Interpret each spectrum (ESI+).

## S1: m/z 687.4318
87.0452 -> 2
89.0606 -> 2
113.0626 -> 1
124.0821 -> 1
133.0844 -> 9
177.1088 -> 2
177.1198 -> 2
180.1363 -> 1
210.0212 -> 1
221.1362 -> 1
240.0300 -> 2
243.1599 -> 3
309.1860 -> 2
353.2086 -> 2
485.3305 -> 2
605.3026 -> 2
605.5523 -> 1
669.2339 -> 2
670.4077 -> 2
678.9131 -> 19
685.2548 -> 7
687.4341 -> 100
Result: By mass alone: 89.0606 C4H9O2+, 87.0452 C4H7O2+. Elutes at 23 s.

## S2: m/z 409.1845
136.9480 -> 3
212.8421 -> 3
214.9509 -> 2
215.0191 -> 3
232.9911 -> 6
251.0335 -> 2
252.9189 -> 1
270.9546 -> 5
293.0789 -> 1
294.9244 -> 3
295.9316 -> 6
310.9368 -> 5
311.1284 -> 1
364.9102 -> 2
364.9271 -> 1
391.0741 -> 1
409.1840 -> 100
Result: Best ion formula, uncertain: C16H34KO9+. Another ion of the same compound would help confirm this. Elutes at 26 s.

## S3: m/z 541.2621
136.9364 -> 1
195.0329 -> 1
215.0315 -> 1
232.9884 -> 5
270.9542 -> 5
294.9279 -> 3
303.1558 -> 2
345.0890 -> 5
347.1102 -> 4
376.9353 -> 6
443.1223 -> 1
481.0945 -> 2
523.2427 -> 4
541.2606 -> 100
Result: Best ion formula, uncertain: C22H46KO12+. Another ion of the same compound would help confirm this. Elutes at 27 s.

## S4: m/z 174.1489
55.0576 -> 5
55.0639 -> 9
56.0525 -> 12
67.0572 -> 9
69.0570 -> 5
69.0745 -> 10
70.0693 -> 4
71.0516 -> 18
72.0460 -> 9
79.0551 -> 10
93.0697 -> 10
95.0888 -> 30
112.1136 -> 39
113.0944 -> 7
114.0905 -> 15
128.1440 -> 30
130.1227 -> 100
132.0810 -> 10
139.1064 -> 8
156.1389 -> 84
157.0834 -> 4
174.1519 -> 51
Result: Precursor loses H2O to 156.1389, CH2O2 to 128.1440. By mass alone: 156.1389 C9H18NO+, 128.1440 C8H18N+. Elutes at 27 s.

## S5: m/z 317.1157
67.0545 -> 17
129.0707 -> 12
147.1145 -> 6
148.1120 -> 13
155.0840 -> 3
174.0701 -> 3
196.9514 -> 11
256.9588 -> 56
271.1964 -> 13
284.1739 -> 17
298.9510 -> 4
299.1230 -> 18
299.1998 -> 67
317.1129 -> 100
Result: By mass alone: 148.1120 C10H14N+, 129.0707 C10H9+, 67.0545 C5H7+. Elutes at 28 s.

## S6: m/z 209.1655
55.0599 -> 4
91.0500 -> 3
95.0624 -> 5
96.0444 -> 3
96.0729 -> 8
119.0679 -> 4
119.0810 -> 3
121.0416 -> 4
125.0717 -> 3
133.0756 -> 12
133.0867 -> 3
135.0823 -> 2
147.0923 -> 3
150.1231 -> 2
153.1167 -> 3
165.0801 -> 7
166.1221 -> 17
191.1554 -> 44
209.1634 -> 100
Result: Precursor loses H2O to 191.1554. Formula candidates: C12H21N2O+ 0.85. If right, neutral C12H20N2O, [M+H]+. Assuming C12H21N2O+: peaks explained: 191.1554 C12H19N2+, 166.1221 C10H16NO+, 147.0923 C9H11N2+, 125.0717 C6H9N2O+, 96.0444 C5H6NO+. Elutes at 30 s.

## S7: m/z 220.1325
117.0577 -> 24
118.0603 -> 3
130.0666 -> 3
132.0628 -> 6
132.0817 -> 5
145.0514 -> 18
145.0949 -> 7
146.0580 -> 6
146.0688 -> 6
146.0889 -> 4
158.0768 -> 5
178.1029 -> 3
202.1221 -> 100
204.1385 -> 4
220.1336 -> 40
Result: Best ion formula, uncertain: C13H18NO2+. Elutes at 31 s.
Fragment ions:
  117.0577 = C8H7N+•
  132.0817 = C9H10N+
  202.1221 = C13H16NO+
  220.1336 = precursor

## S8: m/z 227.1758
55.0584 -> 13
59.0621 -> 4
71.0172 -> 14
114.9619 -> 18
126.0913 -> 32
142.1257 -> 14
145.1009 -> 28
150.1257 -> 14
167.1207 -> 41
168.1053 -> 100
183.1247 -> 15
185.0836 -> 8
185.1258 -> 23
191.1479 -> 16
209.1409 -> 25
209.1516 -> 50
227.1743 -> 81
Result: Best ion formula, uncertain: C12H23N2O2+. Another ion of the same compound would help confirm this. Elutes at 31 s.

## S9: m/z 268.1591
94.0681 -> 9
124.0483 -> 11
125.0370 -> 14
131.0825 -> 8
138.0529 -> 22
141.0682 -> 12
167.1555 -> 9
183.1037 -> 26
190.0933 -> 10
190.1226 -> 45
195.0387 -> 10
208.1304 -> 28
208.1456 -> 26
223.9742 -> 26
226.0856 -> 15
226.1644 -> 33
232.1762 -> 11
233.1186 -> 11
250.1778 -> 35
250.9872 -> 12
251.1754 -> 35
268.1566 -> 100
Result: By mass alone: 167.1555 C10H19N2+. Elutes at 31 s.

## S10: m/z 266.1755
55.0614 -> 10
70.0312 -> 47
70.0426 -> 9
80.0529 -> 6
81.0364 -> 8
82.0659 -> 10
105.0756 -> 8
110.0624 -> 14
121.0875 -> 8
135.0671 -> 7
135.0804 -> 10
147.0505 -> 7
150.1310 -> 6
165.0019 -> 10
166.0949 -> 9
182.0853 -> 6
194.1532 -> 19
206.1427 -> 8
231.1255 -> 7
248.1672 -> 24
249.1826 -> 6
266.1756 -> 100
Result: Best ion formula, uncertain: C15H24NO3+. Elutes at 33 s.

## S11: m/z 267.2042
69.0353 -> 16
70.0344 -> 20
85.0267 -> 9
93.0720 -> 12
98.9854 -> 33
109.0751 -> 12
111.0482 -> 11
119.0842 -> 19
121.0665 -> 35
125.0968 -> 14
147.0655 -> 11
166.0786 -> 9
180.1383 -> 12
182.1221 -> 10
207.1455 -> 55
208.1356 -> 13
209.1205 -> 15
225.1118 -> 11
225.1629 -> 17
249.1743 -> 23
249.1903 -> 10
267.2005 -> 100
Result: Unknown. Elutes at 33 s.

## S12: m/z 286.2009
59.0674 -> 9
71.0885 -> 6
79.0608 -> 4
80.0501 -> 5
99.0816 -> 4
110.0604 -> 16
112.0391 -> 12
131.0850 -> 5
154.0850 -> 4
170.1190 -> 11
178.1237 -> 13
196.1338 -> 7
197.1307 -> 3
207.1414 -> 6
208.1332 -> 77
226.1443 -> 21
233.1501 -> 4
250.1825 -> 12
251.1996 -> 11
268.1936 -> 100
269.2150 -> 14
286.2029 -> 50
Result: The ion is C15H28NO4+. Elutes at 33 s.

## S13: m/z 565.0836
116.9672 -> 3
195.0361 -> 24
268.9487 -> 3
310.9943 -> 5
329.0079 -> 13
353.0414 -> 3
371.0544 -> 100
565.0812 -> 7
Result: Formula candidates: C16H27N2O16P2+ 0.29; C27H22N2O8PS+ 0.13. Elutes at 34 s.

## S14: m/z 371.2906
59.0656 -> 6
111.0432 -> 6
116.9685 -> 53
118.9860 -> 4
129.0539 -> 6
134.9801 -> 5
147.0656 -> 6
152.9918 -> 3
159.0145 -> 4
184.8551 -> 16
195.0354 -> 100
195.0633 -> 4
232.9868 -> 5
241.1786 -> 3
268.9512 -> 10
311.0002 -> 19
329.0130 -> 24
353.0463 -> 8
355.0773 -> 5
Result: Best ion formula, uncertain: C20H39N2O4+. Another ion of the same compound would help confirm this. Some main peaks are unassigned, so the spectrum may be mixed. Elutes at 37 s.

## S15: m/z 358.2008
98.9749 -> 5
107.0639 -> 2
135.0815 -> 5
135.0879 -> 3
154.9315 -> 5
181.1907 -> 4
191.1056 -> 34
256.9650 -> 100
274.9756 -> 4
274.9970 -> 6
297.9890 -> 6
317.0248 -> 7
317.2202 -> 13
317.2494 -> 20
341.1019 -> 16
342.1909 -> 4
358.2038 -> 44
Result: Best ion formula, uncertain: C21H28NO4+. This scan alone may not settle the call. Some main peaks are unassigned, so the spectrum may be mixed. Elutes at 45 s.

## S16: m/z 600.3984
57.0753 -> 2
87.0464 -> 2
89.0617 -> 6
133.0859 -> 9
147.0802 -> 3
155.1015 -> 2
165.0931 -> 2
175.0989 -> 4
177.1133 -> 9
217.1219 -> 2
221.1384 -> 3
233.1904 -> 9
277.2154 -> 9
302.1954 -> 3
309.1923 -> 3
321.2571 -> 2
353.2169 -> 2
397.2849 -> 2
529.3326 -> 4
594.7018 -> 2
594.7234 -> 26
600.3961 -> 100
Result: No confident match or formula. Elutes at 48 s.

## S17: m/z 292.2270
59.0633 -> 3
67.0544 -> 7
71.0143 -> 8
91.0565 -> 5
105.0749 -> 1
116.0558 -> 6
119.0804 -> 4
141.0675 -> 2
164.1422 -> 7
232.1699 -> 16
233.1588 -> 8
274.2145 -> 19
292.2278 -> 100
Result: Best ion formula, uncertain: C18H30NO2+. Elutes at 68 s.

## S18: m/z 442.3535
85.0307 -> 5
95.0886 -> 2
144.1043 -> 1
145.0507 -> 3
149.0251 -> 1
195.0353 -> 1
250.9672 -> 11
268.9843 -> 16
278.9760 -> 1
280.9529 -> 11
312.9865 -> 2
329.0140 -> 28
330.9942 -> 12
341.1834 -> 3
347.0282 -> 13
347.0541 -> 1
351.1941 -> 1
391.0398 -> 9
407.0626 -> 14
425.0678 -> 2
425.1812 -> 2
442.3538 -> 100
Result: Best ion formula, uncertain: C25H48NO5+. The call may need more than this one scan. Elutes at 76 s.

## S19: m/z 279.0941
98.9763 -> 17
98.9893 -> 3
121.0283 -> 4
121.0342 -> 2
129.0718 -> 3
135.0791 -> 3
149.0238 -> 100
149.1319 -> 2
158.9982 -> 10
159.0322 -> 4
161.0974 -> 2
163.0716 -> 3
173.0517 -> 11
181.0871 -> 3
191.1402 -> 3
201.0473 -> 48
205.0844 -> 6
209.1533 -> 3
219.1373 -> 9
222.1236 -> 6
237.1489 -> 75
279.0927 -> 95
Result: Best ion formula, uncertain: C18H16OP+. Some main peaks are unassigned, so the spectrum may be mixed. Elutes at 85 s.

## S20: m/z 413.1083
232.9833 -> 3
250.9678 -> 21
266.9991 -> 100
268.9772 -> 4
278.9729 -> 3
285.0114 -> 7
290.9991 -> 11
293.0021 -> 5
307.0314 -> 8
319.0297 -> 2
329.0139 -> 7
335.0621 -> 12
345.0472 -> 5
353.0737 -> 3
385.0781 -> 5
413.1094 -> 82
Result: Likely siloxane background ion. Elutes at 94 s.

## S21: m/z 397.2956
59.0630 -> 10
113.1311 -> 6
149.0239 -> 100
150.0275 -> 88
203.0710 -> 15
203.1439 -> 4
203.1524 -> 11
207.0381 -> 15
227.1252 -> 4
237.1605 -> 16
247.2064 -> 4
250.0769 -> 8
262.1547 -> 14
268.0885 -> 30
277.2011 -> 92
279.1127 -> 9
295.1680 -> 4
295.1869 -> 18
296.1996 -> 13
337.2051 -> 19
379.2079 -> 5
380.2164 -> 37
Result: Best ion formula, uncertain: C23H41O5+. Elutes at 96 s.

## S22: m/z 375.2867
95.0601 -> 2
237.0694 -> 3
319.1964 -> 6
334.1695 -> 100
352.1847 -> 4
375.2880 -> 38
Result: The ion is C22H40NaO3+. Another ion of the same compound would help confirm this. Some main peaks are unassigned, so the spectrum may be mixed. Elutes at 114 s.

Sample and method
Source given for the study: Homo sapiens/Rattus norvegicus
This injection: method: QTOF positive mode
Project: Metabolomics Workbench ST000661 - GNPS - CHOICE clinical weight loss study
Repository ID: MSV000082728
